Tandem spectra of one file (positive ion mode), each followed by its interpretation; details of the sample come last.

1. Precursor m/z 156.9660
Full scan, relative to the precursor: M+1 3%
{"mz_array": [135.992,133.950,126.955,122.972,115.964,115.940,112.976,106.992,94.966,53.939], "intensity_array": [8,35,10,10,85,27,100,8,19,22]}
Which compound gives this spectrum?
Likely inorganic or metal-containing ion. Confidence 0.80. Retention time: 8.0 min. CE 30.

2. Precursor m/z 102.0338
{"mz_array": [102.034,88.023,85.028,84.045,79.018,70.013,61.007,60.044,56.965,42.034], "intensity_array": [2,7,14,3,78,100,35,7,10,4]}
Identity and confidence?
No annotation. The spectrum may be mixed. Retention time: 8.0 min. CE 30.

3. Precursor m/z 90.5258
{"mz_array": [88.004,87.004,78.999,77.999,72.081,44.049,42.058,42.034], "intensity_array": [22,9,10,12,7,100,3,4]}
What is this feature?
Unassigned. The spectrum may be mixed. Retention time: 7.9 min. CE 30.

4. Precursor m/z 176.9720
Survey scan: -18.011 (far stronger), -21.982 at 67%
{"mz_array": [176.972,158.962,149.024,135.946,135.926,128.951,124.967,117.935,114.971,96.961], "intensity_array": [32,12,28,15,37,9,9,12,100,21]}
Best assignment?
Likely inorganic or metal-containing ion. Confidence 0.80. Retention time: 8.0 min. CE 30.

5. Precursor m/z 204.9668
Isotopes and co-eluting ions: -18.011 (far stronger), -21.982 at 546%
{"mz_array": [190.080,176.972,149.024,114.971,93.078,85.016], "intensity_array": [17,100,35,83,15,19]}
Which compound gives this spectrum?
Likely inorganic or metal-containing ion. Confidence 0.80. Retention time: 8.0 min. CE 30.

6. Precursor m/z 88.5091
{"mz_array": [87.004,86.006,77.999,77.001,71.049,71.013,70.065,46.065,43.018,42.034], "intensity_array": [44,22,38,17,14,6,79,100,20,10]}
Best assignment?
No annotation. The spectrum may be mixed. Retention time: 7.9 min. CE 30.

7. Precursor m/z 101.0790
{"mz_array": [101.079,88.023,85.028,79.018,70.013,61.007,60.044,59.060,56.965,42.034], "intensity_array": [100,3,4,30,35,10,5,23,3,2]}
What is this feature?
Best ion formula, uncertain: C5H10NO+. The selected precursor is its M+1 isotope peak. The spectrum may be mixed. Retention time: 8.0 min. CE 30.

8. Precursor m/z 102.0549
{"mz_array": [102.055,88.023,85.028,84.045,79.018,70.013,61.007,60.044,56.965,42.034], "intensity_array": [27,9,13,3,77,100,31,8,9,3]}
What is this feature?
Peaks explained: 85.028 C4H5O2+, 60.044 C2H6NO+. Composition C4H8NO2+; not identified further. Much of the strong signal is not assigned to this ion. The spectrum may be mixed. Retention time: 8.0 min. CE 30.

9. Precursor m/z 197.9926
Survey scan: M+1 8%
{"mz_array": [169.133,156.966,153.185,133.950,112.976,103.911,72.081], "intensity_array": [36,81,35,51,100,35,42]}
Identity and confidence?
Likely inorganic or metal-containing ion. Confidence 0.80. Retention time: 8.0 min. CE 30.

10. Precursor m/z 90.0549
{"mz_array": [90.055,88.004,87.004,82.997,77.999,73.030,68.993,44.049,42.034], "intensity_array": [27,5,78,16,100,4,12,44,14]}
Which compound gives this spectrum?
Precursor loses CH2O2 to 44.049. Fragment formulas: 44.049 C2H6N+, 42.034 C2H4N+. Ion C3H8NO2+, likely [M+H]+ of C3H7NO2; structure open. Much of the strong signal is not assigned to this ion. The spectrum may be mixed. Retention time: 7.9 min. CE 30.

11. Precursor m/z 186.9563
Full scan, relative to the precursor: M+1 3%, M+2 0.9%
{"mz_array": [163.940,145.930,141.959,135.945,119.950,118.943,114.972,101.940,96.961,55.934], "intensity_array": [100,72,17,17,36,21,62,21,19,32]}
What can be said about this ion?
Likely inorganic or metal-containing ion. Confidence 0.80. Retention time: 8.0 min. CE 30.

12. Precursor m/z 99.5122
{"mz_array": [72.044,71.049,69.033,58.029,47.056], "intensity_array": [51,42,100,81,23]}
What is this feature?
No confident match or formula. The spectrum may be mixed. Retention time: 8.0 min. CE 30.

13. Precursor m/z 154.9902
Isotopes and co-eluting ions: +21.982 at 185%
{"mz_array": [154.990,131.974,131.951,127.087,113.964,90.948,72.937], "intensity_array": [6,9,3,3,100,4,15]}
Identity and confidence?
Likely inorganic or metal-containing ion. Confidence 0.80. Retention time: 7.9 min. CE 30.

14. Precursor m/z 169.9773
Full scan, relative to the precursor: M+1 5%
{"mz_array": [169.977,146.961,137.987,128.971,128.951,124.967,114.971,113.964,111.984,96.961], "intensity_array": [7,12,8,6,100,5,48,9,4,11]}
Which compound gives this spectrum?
Likely inorganic or metal-containing ion. Confidence 0.80. Retention time: 7.9 min. CE 30.

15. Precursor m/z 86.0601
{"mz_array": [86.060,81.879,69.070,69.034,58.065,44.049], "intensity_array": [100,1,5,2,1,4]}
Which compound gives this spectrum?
Precursor loses NH3 to 69.034, C2H2O to 44.049. Peaks explained: 69.034 C4H5O+, 58.065 C3H8N+, 44.049 C2H6N+. Ion C4H8NO+, likely [M+H]+ of C4H7NO; structure open. Confidence 0.98. The spectrum may be mixed. Retention time: 7.9 min. CE 30.

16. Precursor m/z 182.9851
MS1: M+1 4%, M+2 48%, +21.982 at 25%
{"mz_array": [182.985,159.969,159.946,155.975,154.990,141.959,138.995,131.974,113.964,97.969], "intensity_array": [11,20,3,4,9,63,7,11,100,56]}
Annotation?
Likely inorganic or metal-containing ion. Confidence 0.80. Retention time: 7.9 min. CE 30.

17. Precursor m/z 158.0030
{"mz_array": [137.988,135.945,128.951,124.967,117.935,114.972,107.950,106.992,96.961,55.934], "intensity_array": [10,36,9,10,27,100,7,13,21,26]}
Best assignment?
Likely inorganic or metal-containing ion. Confidence 0.80. Retention time: 8.0 min. CE 30.

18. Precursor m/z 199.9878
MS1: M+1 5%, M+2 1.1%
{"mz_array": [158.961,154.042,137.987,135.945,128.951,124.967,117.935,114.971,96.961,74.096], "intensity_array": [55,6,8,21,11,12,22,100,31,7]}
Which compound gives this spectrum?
Likely inorganic or metal-containing ion. Confidence 0.80. Retention time: 8.0 min. CE 30.

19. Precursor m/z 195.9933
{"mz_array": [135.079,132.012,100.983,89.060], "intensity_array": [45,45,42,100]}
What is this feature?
Likely inorganic or metal-containing ion. This scan alone may not settle the call. Confidence 0.78. Retention time: 8.0 min. CE 30.

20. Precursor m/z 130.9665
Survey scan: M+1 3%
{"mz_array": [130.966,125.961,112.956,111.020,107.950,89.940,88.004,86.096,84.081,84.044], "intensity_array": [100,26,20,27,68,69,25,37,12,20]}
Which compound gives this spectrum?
Reads as iron adduct ion (FeC2H5NO2+). This scan alone may not settle the call. Confidence 0.95. Retention time: 8.0 min. CE 30.

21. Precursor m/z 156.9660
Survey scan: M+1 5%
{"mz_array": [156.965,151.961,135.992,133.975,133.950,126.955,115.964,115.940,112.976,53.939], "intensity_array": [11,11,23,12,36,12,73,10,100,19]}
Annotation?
Likely inorganic or metal-containing ion. Confidence 0.80. Retention time: 7.9 min. CE 30.

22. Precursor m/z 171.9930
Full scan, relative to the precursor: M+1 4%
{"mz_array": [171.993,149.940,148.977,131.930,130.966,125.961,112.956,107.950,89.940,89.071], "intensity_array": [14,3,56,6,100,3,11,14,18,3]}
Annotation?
Likely inorganic or metal-containing ion. Confidence 0.80. Retention time: 7.9 min. CE 30.

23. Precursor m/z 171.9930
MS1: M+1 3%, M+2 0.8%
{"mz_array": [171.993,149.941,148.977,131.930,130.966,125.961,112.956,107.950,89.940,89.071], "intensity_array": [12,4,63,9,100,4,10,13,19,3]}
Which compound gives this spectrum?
Likely inorganic or metal-containing ion. Confidence 0.80. Retention time: 8.0 min. CE 30.

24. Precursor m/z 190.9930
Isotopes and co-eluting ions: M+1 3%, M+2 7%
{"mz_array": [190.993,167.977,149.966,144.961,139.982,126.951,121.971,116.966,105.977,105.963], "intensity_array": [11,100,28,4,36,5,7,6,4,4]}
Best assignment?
Likely inorganic or metal-containing ion. Confidence 0.80. Retention time: 7.9 min. CE 30.

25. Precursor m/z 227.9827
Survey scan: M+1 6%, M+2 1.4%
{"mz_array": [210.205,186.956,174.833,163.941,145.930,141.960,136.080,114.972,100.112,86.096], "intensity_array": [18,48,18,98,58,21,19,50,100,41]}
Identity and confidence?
Unknown. Retention time: 8.0 min. CE 30.

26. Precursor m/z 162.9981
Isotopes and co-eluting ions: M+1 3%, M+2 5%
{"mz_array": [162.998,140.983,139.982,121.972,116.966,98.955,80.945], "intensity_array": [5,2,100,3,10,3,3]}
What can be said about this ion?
Likely inorganic or metal-containing ion. Confidence 0.80. Retention time: 8.0 min. CE 30.

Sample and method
Organism or sample type: Lacticaseibacillus casei
Acquired on: Thermo Orbitrap Exploris 120
Dose: 1.5 mM
Genotype: wild type
Treatment: hydrogen peroxide oxidative stress
Material: bacterial cells
Method: positive ion mode, reversed phase
Medium: MRS
Time: 2 hours
Data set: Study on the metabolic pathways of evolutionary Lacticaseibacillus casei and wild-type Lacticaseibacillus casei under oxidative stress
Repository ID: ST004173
